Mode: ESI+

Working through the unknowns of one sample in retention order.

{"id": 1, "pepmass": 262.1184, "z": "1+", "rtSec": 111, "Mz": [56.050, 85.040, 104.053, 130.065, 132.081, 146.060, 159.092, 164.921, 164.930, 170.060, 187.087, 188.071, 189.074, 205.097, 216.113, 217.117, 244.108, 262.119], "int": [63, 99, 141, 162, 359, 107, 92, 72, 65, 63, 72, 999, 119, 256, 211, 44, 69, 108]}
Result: Fragment formulas: 216.113 C12H14N3O+, 205.097 C11H13N2O2+, 188.071 C11H10NO2+, 132.081 C9H10N+. Likely Glycyl-tryptophan, NCC(=O)NC(Cc1c[nH]c2ccccc12)C(=O)O or a close isomer (C13H15N3O3, [M+H]+). Class: Carboxylic acids and derivatives. (p = 0.70).
Possible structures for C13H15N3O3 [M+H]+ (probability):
- 0.70 Glycyl-tryptophan, NCC(=O)NC(Cc1c[nH]c2ccccc12)C(=O)O
- 0.30 none of these

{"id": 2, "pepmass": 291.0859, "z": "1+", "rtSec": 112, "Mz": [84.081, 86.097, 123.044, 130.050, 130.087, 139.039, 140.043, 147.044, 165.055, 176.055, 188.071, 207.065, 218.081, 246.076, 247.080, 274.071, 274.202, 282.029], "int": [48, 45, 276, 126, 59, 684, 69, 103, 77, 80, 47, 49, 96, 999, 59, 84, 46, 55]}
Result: Main product ions: 147.044 C9H7O2+, 139.039 C7H7O3+, 123.044 C7H7O2+. Ion formula probably C15H15O6+.

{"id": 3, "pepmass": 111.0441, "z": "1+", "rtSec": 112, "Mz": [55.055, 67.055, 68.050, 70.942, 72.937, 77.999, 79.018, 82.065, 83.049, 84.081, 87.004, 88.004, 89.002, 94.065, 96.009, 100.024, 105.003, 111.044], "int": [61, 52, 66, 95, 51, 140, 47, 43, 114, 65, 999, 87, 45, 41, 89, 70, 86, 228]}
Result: Fragments: 83.049 C5H7O+, 67.055 C5H7+, 55.055 C4H7+. C6H7O2+; most likely C6H6O2 as [M+H]+. No structure assigned. Much of the strong signal is not assigned to this ion.

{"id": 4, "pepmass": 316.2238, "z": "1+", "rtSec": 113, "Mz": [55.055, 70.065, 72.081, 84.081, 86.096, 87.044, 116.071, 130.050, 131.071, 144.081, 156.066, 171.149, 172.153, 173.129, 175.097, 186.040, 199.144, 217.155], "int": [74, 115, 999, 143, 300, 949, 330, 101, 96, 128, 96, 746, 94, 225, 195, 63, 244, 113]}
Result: Peaks explained: 171.149 C9H19N2O+, 116.071 C5H10NO2+, 87.044 C4H7O2+, 72.081 C4H10N+. Tentatively CC(C)C(N)C(=O)NC(C(=O)NC(C(=O)O)C(C)C)C(C)C or a related isomer (C15H29N3O4, [M+H]+). (p = 0.66).
Possible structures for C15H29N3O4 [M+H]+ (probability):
- 0.66 CC(C)C(N)C(=O)NC(C(=O)NC(C(=O)O)C(C)C)C(C)C
- 0.34 none of these

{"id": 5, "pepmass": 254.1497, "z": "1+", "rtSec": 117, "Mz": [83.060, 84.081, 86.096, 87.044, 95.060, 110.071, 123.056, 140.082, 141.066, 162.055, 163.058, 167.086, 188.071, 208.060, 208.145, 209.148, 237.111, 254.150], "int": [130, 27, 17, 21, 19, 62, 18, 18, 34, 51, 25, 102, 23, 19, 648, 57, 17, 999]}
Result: Ion formula probably C12H20N3O3+. This spectrum alone may not be enough to confirm it. (p = 0.70)

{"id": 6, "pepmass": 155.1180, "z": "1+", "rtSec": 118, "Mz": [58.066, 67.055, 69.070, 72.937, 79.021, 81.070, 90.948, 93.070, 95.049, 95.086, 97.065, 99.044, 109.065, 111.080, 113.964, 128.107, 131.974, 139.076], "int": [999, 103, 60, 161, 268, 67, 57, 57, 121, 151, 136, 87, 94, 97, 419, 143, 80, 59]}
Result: Main product ions: 95.086 C7H11+, 58.066 C3H8N+. Ion formula probably C8H15N2O+. (p = 0.76)

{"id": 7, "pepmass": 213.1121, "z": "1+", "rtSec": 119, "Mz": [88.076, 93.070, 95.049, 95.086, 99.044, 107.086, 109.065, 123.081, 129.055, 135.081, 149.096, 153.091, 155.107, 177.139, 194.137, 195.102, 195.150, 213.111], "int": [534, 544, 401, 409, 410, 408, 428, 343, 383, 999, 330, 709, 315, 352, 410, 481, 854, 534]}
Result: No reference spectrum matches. Formula: undetermined. Mass differences fit H2O to 195.102, C2H4O2 to 153.091, CH2O2 + H2O to 149.096. Small ions: 153.091 C9H13O2+, 135.081 C9H11O+, 109.065 C7H9O+, 93.070 C7H9+, 88.076 C4H10NO+.

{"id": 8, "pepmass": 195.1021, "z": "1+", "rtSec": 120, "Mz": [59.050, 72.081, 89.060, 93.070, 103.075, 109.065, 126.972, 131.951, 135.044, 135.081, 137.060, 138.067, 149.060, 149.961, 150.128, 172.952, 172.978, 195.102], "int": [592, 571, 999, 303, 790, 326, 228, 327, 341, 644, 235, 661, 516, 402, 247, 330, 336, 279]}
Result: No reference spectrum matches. Formula: undetermined. Mass differences fit C2H6O to 149.060, C2H4O2 to 135.081. Small ions: 138.067 C6H8N3O+, 135.081 C9H11O+, 103.075 C5H11O2+, 89.060 C4H9O2+, 59.050 C3H7O+. Often a marker: 89.060 (polyethylene glycol unit); isomers are possible.

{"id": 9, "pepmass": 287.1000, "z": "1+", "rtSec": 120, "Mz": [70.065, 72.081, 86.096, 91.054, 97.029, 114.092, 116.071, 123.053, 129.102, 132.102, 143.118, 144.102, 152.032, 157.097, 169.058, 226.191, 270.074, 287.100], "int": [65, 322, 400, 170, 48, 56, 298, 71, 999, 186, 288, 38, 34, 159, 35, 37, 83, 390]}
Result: Main product ions: 129.102 C6H13N2O+, 86.096 C5H12N+, 72.081 C4H10N+. Tentatively Phenylacetylglutamine, NC(=O)CCC(NC(=O)Cc1ccccc1)C(=O)O (C13H16N2O4, [M+Na]+). (p = 0.64).
Possible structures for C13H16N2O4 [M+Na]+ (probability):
- 0.64 Phenylacetylglutamine, NC(=O)CCC(NC(=O)Cc1ccccc1)C(=O)O
- 0.36 none of these

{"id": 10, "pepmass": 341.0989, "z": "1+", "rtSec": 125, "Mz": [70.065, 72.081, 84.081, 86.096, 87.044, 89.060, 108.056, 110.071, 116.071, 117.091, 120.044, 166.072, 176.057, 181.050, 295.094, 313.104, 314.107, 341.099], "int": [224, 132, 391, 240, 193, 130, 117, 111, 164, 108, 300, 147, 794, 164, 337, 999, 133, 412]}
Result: Fragments: 313.104 C14H13N6O3+, 295.094 C14H11N6O2+, 176.057 C7H6N5O+. C15H13N6O4+; most likely C15H12N6O4 as [M+H]+. No structure assigned. Class: Pteridines and derivatives. (p = 0.73).
Possible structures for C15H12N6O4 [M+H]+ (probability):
- 0.44 Nc1nc2ncc(CN(C=O)c3ccc(C(=O)O)cc3)nc2c(=O)[nH]1
- 0.12 Nc1nc2ncc(CNc3ccc(C(=O)C(=O)O)cc3)nc2c(=O)[nH]1
- 0.03 Nc1nc2ncc(CNc3ccc(C(=O)OC=O)cc3)nc2c(=O)[nH]1 (in silico)
- 0.41 none of these

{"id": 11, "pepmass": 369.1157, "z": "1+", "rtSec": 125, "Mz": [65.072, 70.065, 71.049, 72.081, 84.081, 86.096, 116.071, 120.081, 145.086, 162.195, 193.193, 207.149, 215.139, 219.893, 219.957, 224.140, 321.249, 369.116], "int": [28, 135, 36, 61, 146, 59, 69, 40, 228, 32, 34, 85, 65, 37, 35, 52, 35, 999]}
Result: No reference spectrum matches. Formula: undetermined. Small ions: 145.086 C7H13O3+, 116.071 C5H10NO2+, 84.081 C5H10N+, 72.081 C4H10N+, 70.065 C4H8N+. Often a marker: 84.081 (lysine or pipecolate immonium), 70.065 (proline immonium); isomers are possible.

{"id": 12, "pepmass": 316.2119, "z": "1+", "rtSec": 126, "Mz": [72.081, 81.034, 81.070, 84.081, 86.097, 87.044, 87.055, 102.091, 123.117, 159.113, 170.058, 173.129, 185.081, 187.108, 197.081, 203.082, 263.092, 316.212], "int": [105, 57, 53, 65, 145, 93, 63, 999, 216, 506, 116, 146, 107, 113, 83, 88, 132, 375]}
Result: Ion formula probably C16H30NO5+. This scan alone may not settle the call. (p = 0.69)

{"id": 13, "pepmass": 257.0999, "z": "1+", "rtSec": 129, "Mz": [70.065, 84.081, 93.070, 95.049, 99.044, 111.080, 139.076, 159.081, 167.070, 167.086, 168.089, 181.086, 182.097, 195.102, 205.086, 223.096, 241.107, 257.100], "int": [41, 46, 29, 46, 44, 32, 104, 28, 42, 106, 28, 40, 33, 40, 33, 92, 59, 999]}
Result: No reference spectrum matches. Formula: undetermined. Small ions: 111.080 C7H11O+, 99.044 C5H7O2+, 95.049 C6H7O+, 84.081 C5H10N+, 70.065 C4H8N+. Often a marker: 84.081 (lysine or pipecolate immonium), 70.065 (proline immonium); isomers are possible.

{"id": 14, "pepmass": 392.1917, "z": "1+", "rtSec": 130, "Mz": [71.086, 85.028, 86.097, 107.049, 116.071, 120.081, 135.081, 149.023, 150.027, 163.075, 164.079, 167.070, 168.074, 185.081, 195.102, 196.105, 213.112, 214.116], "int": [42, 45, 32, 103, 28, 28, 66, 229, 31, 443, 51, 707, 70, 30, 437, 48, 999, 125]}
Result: Peaks explained: 213.112 C11H17O4+, 195.102 C11H15O3+, 167.070 C9H11O3+, 163.075 C10H11O2+, 149.023 C8H5O3+, 107.049 C7H7O+. Tentatively Dihydrosyringin, COc1cc(CCCO)cc(OC)c1OC1OC(CO)C(O)C(O)C1O or a related isomer (C17H26O9, [M+NH4]+). Class: Organooxygen compounds. (p = 0.62).
Possible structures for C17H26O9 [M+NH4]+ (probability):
- 0.62 Dihydrosyringin, COc1cc(CCCO)cc(OC)c1OC1OC(CO)C(O)C(O)C1O
- 0.38 none of these

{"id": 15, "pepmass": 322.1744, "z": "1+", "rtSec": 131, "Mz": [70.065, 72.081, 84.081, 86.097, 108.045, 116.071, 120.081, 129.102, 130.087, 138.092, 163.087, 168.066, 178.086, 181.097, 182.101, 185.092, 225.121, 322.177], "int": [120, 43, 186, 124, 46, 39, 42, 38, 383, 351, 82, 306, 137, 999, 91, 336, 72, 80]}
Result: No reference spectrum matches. Formula: undetermined. Small ions: 168.066 C8H10NO3+, 138.092 C8H12NO+, 130.087 C6H12NO2+, 86.097 C5H12N+, 84.081 C5H10N+. Often a marker: 84.081 (lysine or pipecolate immonium); isomers are possible.

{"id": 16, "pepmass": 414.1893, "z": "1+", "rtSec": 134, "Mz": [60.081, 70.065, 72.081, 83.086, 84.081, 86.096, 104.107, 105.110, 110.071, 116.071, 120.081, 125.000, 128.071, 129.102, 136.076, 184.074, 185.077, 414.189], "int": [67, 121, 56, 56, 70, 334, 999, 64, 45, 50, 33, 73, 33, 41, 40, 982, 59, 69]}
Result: Main product ions: 184.074 C5H15NO4P+, 125.000 C2H6O4P+, 104.107 C5H14NO+, 86.096 C5H12N+, 84.081 C5H10N+, 70.065 C4H8N+. A weak lead: LPC 8:1;O2, C16H32NO9P, [M+H]+. (p = 0.90)

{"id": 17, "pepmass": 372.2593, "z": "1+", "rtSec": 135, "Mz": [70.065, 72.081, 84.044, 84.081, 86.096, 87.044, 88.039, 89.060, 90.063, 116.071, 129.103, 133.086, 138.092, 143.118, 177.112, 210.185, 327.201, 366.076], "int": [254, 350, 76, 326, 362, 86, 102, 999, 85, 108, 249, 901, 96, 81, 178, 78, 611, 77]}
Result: Ion formula C16H38NO8+; adduct and structure open. Class: Organooxygen compounds. This scan alone may not settle the call. (p = 0.94)

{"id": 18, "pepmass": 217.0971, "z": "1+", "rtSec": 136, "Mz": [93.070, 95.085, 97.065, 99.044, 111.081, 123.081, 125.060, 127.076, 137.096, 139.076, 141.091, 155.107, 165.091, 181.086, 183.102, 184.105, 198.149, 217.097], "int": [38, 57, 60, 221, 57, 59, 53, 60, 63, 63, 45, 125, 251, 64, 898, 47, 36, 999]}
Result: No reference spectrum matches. Formula: undetermined. Small ions: 155.107 C9H15O2+, 137.096 C9H13O+, 123.081 C8H11O+, 99.044 C5H7O2+, 97.065 C6H9O+.

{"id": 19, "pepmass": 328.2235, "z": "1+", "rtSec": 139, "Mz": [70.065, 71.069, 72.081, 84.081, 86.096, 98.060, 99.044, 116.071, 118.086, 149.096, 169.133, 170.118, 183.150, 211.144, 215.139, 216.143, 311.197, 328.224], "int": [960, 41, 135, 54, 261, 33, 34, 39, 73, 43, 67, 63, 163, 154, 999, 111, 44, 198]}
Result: Fragments: 215.139 C10H19N2O3+, 86.096 C5H12N+, 70.065 C4H8N+. Tentatively CCC(C)C(NC(=O)C1CCCN1C(=O)C(N)C(C)C)C(=O)O or a related isomer (C16H29N3O4, [M+H]+). (p = 0.52).
Possible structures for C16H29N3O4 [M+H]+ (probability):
- 0.28 Ile-Pro-Val, CCC(C)C(N)C(=O)N1CCCC1C(=O)NC(C(=O)O)C(C)C
- 0.10 Leu-Pro-Val, CC(C)CC(N)C(=O)N1CCCC1C(=O)NC(C(=O)O)C(C)C
- 0.03 CCC(C)C(NC(=O)C1CCCN1C(=O)C(N)C(C)C)C(=O)O
- 0.59 none of these

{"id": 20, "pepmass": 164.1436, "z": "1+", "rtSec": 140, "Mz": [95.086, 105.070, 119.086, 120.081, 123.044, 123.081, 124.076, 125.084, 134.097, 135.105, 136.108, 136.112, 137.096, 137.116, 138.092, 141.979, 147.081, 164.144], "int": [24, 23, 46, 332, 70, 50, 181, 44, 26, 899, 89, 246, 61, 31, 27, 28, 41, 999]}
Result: Tentatively N,N-diethyl-3-methylaniline, CCN(CC)c1cccc(C)c1 (C11H17N, [M+H]+). (p = 0.53).
Possible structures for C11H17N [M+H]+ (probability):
- 0.53 N,N-diethyl-3-methylaniline, CCN(CC)c1cccc(C)c1
- 0.04 N,N-diethyl-4-methylaniline, CCN(CC)c1ccc(C)cc1
- 0.43 none of these

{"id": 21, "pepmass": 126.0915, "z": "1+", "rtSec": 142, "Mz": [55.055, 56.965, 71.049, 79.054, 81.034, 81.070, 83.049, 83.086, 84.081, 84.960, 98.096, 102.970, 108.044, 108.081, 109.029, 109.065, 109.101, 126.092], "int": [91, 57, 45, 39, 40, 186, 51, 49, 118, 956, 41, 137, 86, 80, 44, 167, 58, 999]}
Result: Fragment formulas: 109.065 C7H9O+, 108.081 C7H10N+, 84.081 C5H10N+, 83.049 C5H7O+, 81.070 C6H9+, 55.055 C4H7+. Ion formula C7H12NO+; adduct and structure open.

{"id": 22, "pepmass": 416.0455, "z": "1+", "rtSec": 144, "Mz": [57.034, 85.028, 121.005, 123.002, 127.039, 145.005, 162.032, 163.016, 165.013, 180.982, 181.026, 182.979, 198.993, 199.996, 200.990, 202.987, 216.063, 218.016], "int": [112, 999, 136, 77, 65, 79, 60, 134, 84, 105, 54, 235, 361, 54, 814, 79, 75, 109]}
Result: Tentatively Sucralose, OCC1OC(OC2(CCl)OC(CCl)C(O)C2O)C(O)C(O)C1Cl or a related isomer (C12H19Cl3O8, [M+NH4]+). What was isolated is the M+2 isotope of that ion. (p = 0.63)

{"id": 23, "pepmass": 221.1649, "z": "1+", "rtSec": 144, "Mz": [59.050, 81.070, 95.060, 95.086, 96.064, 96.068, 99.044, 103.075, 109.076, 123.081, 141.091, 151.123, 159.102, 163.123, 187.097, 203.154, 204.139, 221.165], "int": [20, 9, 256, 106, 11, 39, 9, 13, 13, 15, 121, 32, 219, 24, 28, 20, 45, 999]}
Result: Fragments: 204.139 C13H18NO+, 151.123 C9H15N2+, 95.086 C7H11+, 95.060 C5H7N2+. C13H21N2O+; most likely C13H20N2O as [M+H]+. No structure assigned. (p = 0.80)

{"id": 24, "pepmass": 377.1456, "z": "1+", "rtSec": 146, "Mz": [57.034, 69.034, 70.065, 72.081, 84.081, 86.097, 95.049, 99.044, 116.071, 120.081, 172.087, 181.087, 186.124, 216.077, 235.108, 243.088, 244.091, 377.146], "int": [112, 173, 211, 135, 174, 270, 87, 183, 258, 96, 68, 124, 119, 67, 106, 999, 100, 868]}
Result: Likely Riboflavin, Cc1cc2nc3c(=O)[nH]c(=O)nc-3n(CC(O)C(O)C(O)CO)c2cc1C (C17H20N4O6, [M+H]+). Class: Pteridines and derivatives. (p = 0.70).
Possible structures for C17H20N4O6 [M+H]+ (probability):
- 0.70 Riboflavin, Cc1cc2nc3c(=O)[nH]c(=O)nc-3n(CC(O)C(O)C(O)CO)c2cc1C
- 0.10 Cc1cc2nc3[nH]c(=O)n(CC(O)C(O)C(O)CO)c(=O)c3nc2cc1C
- 0.07 Cc1cc2nc(-c3nnco3)c(=O)n(CC(O)C(O)C(O)CO)c2cc1C
- 0.04 Cc1cccc2c1nc1c(=O)n(C)c(=O)nc-1n2CC(O)C(O)C(O)CO
- 0.09 none of these

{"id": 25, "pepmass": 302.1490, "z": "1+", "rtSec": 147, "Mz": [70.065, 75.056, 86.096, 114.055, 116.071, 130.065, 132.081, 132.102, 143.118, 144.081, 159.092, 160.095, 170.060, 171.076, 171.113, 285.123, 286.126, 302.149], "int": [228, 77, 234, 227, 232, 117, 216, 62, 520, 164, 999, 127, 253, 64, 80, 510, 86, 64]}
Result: Fragments: 285.123 C16H17N2O3+, 170.060 C11H8NO+, 159.092 C10H11N2+, 143.118 C7H15N2O+, 116.071 C5H10NO2+, 86.096 C5H12N+. Likely trp-pro, NC(Cc1c[nH]c2ccccc12)C(=O)N1CCCC1C(=O)O or a close isomer (C16H19N3O3, [M+H]+). (p = 0.80).
Possible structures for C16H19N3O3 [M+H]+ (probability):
- 0.80 trp-pro, NC(Cc1c[nH]c2ccccc12)C(=O)N1CCCC1C(=O)O
- 0.20 none of these
